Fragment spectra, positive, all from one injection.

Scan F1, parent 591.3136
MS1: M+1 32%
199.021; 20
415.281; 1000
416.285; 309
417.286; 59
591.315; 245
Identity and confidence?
Tentatively deoxycholic acid 3-glucuronide, CC(CCC(=O)O)C1CCC2C3CCC4CC(OC5OC(C(=O)O)C(O)C(O)C5O)CCC4(C)C3CC(O)C12C or a related isomer (C30H48O10, [M+Na]+). (p = 0.70). Elutes at 434 s. CE 15.
Peaks:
- 591.315: C30H48NaO10+ precursor
- 415.281: C24H40NaO4+

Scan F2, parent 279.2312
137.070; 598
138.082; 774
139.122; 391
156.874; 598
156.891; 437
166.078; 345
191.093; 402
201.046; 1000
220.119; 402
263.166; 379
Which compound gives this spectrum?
Tentative composition C18H31O2+. A better scan would help confirm this. Much of the strong signal is not assigned to this ion. The spectrum may be mixed. Elutes at 440 s. CE 15.

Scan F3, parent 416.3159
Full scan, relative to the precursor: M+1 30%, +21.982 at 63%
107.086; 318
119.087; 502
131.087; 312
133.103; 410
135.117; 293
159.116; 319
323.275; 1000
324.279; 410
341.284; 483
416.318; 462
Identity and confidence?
A weak lead: FA 24:5 amide of glycine, C26H41NO3, [M+H]+. (p = 0.62). Elutes at 450 s. CE 15.
Peaks:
- 416.318: C26H42NO3+ precursor
- 341.284: C24H37O+ (loss of C2H5NO2)
- 323.275: C24H35+ (loss of C2H7NO3)
- 159.116: C12H15+
- 135.117: C10H15+
- 119.087: C9H11+
- 107.086: C8H11+

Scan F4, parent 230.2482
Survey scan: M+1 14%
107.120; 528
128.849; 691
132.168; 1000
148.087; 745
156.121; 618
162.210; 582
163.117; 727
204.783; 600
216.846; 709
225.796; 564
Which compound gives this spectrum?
Tentative composition C14H32NO+. Much of the strong signal is not assigned to this ion. Elutes at 446 s. CE 15.

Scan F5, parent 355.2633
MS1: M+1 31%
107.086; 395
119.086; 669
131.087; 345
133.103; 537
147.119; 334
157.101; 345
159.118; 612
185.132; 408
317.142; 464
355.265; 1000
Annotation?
Tentative composition C24H35O2+. Elutes at 442 s. CE 15.

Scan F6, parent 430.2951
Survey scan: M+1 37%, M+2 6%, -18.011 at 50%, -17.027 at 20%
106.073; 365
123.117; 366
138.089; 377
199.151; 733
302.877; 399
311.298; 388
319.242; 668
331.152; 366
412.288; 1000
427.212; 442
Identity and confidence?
Tentative composition C26H40NO4+. Elutes at 439 s. CE 15.

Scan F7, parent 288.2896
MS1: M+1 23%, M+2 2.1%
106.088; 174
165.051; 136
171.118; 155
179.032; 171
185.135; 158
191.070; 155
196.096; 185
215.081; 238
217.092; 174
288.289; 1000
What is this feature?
Tentative composition C17H38NO2+. A better scan would help confirm this. Much of the strong signal is not assigned to this ion. Elutes at 433 s. CE 15.

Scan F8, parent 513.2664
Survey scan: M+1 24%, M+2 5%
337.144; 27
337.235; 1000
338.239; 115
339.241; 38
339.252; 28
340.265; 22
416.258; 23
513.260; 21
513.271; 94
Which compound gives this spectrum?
Likely formula C24H42O10 ([M+Na]+, ion C24H42NaO10+). Class: Fatty Acyls. (p = 0.76). Elutes at 431 s. CE 15.
Peaks:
- 513.271: C24H42NaO10+ precursor
- 337.235: C18H34NaO4+
Chance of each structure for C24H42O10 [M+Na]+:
- 0.09 10-Hydroxy-octadec-12Z-enoate-9-glucuronide, CCCCCC=CCC(O)C(CCCCCCCC(=O)O)OC1OC(C(=O)O)C(O)C(O)C1O
- 0.07 9-Hydroxy-10-O-glucuronoside-12Z-octadecenoate, CCCCCC=CCC(OC1OC(C(=O)O)C(O)C(O)C1O)C(O)CCCCCCCC(=O)O
- 0.06 12-Hydroxy-13-O-glucuronoside-octadec-9Z-enoate, CCCCCC(O)C(CC=CCCCCCCCC(=O)O)OC1OC(C(=O)O)C(O)C(O)C1O
- 0.06 12-O-Glucuronoside-13-hydroxyoctadec-9Z-enoate, CCCCCC(OC1OC(C(=O)O)C(O)C(O)C1O)C(O)CC=CCCCCCCCC(=O)O
- 0.72 something else

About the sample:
Mass spectrometer: Waters SYNAPT G2-S
